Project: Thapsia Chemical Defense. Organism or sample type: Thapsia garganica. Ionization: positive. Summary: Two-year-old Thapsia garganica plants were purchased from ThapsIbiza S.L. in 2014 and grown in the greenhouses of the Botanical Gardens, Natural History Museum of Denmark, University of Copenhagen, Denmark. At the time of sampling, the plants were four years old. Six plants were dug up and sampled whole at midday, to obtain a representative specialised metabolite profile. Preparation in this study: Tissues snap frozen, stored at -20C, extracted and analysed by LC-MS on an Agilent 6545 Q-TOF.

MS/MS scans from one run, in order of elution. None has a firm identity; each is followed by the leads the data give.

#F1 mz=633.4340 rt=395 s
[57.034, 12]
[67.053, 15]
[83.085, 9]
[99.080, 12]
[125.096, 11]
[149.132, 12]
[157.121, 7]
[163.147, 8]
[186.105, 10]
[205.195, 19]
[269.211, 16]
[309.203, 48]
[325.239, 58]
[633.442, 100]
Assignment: Fragments with one fitting formula: 163.147 C12H19+, 149.132 C11H17+, 83.085 C6H11+, 57.034 C3H5O+.

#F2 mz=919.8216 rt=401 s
[121.064, 29] C8H9O+
[138.091, 47] C8H12NO+
[460.416, 100] C30H54NO2+
[461.419, 9]
Assignment: Best ion formula, uncertain: C60H107N2O4+. Class: Phenols. (p = 0.87)

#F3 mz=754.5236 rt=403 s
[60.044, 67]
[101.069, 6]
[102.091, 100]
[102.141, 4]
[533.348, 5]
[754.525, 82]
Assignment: Fragments with one fitting formula: 101.069 C4H9N2O+, 60.044 C2H6NO+.

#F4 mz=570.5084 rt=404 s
[45.033, 16] C2H5O+
[55.053, 33] C4H7+
[60.045, 100] C2H6NO+
[71.085, 16] C5H11+
[81.069, 18] C6H9+
[83.087, 16]
[90.055, 16] C3H8NO2+
[105.070, 21] C8H9+
[110.097, 16] C7H12N+
[133.088, 24]
[245.224, 22] C18H29+
[262.251, 46] C18H32N+
[270.277, 14] C17H36NO+
[280.262, 29] C18H34NO+
Assignment: Best ion formula, uncertain: C34H68NO5+. (p = 0.74)

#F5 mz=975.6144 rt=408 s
[69.071, 7] C5H9+
[73.046, 7]
[149.133, 2] C11H17+
[365.230, 3] C21H33O5+
[447.418, 2] C30H55O2+
[555.295, 2] C32H43O8+
[679.985, 2]
[697.384, 2] C35H57N2O12+
[725.423, 1]
[726.084, 3]
[751.475, 11]
[969.272, 1]
[973.267, 1]
[975.617, 100] C53H87N2O14+ precursor
Assignment: Best ion formula, uncertain: C53H87N2O14+. (p = 0.60).
Chance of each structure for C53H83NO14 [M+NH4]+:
001, RAD, COC1CC2CCC(C)C(O)(O2)C(=O)C(=O)N2CCCCC2C(=O)OC(C(C)CC2CCC(OCCO)C(OC)C2)CC(=O)C(C)C=C(C)C(O)C(OC)C(=O)C(C)CC(C)C=CC=CC=C1C: 0.13
none of these: 0.87

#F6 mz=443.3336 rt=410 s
[205.248, 9]
[224.218, 28]
[261.132, 84] C10H22NaO6+
[261.206, 5] C14H29O4+
[300.901, 9]
[371.869, 6]
[443.336, 100] C23H48NaO6+ precursor
Assignment: Composition C23H48NaO6+; not identified further. A better scan would help confirm this. (p = 0.92).
Chance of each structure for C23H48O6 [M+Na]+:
2-[2-[2-[2-(2-tridecoxyethoxy)ethoxy]ethoxy]ethoxy]ethanol, CCCCCCCCCCCCCOCCOCCOCCOCCOCCO: 0.12
CCCCCCCCC(CCCC)OCCOCCOCCOCCOCCO: 0.07
CCCCCCCC(CCCCC)OCCOCCOCCOCCOCCO: 0.05
CC(C)CCCCCCCCCCOCCOCCOCCOCCOCCO: 0.04
CCCCCCCCCC(CCC)OCCOCCOCCOCCOCCO: 0.03
none of these: 0.69

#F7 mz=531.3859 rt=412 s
[91.056, 4]
[264.323, 5]
[349.182, 18] C14H30NaO8+
[349.234, 1]
[502.404, 2]
[528.950, 3]
[531.387, 100] C27H56NaO8+ precursor
Assignment: Ion C27H56NaO8+, likely [M+Na]+ of C27H56O8; structure open. Another ion of the same compound would help confirm this. (p = 0.76)

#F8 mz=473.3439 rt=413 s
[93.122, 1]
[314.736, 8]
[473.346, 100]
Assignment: Best ion formula, uncertain: C24H50NaO7+. A better scan would help confirm this.

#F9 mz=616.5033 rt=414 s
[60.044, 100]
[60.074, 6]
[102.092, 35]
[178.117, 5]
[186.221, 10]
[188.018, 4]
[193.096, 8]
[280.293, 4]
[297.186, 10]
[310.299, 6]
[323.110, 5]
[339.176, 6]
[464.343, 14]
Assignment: Fragments with one fitting formula: 102.092 C5H12NO+, 60.044 C2H6NO+.

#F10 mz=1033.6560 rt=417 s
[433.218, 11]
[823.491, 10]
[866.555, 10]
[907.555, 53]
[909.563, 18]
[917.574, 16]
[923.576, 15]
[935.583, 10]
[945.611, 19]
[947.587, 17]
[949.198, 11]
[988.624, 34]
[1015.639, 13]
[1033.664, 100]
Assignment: Mass differences fit H2O to 1015.639.

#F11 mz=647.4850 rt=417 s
[138.029, 11]
[151.038, 9] C8H7O3+
[173.130, 10]
[223.132, 20] C13H19O3+
[313.274, 14] C19H37O3+
[334.249, 13]
[394.270, 8]
[463.336, 11] C26H48NaO5+
[507.365, 19]
[518.393, 37]
[559.397, 25] C32H56NaO6+ (C5H12O lost)
[560.400, 19] C32H57NaO6+•
[629.476, 29] C37H66NaO6+ (H2O lost)
[647.484, 100] C37H68NaO7+ precursor
Assignment: Best ion formula, uncertain: C37H68NaO7+. Another ion of the same compound would help confirm this. (p = 0.62)

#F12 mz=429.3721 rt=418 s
[43.017, 14] C2H3O+
[43.053, 15] C3H7+
[71.086, 25] C5H11+
[149.096, 7] C10H13O+
[164.963, 4]
[165.091, 100] C10H13O2+
[175.074, 12] C11H11O2+
[177.091, 8] C11H13O2+
[191.106, 14] C12H15O2+
[203.140, 8]
[205.120, 11]
[219.135, 8]
[383.367, 7] C28H47+ (CH2O2 lost)
[429.370, 30] C29H49O2+ precursor
Assignment: Ion C29H49O2+, likely [M+H]+ of C29H48O2; structure open. Class: Prenol lipids. (p = 0.84).
Chance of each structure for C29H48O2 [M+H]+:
Cc1c(C)c2c(c(C)c1O)CCC(C)(C=CCC(C)CCCC(C)CCCC(C)C)O2: 0.30
none of these: 0.70

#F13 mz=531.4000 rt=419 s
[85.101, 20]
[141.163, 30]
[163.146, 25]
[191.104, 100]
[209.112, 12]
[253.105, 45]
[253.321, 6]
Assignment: Fragments with one fitting formula: 141.163 C10H21+, 85.101 C6H13+.

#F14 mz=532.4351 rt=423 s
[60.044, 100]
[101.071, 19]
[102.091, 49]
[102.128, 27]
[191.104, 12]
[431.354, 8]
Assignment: Fragments with one fitting formula: 102.128 C6H16N+, 101.071 C4H9N2O+, 60.044 C2H6NO+.

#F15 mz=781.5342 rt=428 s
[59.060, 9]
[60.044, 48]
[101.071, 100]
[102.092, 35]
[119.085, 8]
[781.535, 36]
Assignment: Fragments with one fitting formula: 119.085 C9H11+, 102.092 C5H12NO+, 101.071 C4H9N2O+, 60.044 C2H6NO+, 59.060 C2H7N2+.

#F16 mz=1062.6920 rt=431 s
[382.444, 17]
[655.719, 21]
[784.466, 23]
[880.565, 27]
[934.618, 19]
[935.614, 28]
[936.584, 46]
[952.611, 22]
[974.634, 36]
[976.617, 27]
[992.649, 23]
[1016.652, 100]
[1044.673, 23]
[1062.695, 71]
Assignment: Mass differences fit H2O to 1044.673, C2H6O to 1016.652.

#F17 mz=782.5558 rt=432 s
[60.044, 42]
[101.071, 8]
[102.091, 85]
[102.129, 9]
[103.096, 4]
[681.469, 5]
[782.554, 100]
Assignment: Fragments with one fitting formula: 101.071 C4H9N2O+, 60.044 C2H6NO+.

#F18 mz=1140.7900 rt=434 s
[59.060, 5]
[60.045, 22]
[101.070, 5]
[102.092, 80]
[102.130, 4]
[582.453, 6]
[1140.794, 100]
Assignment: Fragments with one fitting formula: 102.092 C5H12NO+, 101.070 C4H9N2O+, 60.045 C2H6NO+, 59.060 C2H7N2+.

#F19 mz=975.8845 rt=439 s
[121.064, 12] C8H9O+
[138.091, 22] C8H12NO+
[488.445, 100] C32H58NO2+
[489.449, 5]
Assignment: Best ion formula, uncertain: C64H115N2O4+. (p = 0.84)

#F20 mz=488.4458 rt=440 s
[60.042, 5]
[73.029, 9] C3H5O2+
[85.101, 6] C6H13+
[121.064, 100] C8H9O+
[123.118, 6]
[138.091, 70] C8H12NO+
[139.095, 9]
[488.446, 53] C32H58NO2+ precursor
Assignment: Tentatively N-Tetracosanoyltyramine, CCCCCCCCCCCCCCCCCCCCCCCC(=O)NCCc1ccc(O)cc1 or a related isomer (C32H57NO2, [M+H]+). Class: Phenols. (p = 0.67).
Chance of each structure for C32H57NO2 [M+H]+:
N-Tetracosanoyltyramine, CCCCCCCCCCCCCCCCCCCCCCCC(=O)NCCc1ccc(O)cc1: 0.67
none of these: 0.33

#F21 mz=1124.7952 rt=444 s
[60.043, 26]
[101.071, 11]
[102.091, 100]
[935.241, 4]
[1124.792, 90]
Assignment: Fragments with one fitting formula: 101.071 C4H9N2O+, 60.043 C2H6NO+.

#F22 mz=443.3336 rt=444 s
[69.069, 29] C5H9+
[69.079, 7]
[393.314, 5]
[443.332, 100] C23H48NaO6+ precursor
Assignment: Best ion formula, uncertain: C23H48NaO6+. A better scan would help confirm this. (p = 0.69)

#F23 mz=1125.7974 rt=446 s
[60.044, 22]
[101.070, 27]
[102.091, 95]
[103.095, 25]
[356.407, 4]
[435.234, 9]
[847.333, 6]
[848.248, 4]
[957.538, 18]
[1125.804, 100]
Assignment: Fragments with one fitting formula: 101.070 C4H9N2O+, 60.044 C2H6NO+.

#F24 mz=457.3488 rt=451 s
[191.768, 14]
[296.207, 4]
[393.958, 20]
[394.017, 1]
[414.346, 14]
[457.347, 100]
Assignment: Best ion formula, uncertain: C24H50NaO6+. A better scan would help confirm this.

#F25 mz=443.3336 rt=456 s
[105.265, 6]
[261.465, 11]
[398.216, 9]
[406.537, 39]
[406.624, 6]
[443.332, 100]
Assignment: Best ion formula, uncertain: C23H48NaO6+. A better scan would help confirm this.

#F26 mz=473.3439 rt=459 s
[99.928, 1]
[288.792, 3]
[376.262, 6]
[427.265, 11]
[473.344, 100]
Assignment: Best ion formula, uncertain: C24H50NaO7+. A better scan would help confirm this.

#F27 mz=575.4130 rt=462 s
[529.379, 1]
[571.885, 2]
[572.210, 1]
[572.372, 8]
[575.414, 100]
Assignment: Best ion formula, uncertain: C29H60NaO9+. Another ion of the same compound would help confirm this.

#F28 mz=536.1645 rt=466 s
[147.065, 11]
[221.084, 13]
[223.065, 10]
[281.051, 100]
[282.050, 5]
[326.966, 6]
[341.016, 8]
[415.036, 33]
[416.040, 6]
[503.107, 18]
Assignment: Likely siloxane background ion. (p = 0.95)

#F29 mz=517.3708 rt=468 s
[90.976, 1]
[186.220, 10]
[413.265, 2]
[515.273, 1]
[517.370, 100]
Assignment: Best ion formula, uncertain: C26H54NaO8+. Another ion of the same compound would help confirm this.
